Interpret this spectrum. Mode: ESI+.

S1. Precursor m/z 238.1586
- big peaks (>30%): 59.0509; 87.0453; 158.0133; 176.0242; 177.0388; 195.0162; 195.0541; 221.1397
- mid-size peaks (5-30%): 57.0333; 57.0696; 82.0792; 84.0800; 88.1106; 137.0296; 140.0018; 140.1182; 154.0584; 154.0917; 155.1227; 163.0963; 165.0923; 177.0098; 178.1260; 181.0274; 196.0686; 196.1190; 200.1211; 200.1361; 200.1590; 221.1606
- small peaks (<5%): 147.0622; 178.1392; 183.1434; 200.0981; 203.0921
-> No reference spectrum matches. No confident formula. Low-mass fragments fit 57.0696 C4H9+. Eluted at 0.1 min.

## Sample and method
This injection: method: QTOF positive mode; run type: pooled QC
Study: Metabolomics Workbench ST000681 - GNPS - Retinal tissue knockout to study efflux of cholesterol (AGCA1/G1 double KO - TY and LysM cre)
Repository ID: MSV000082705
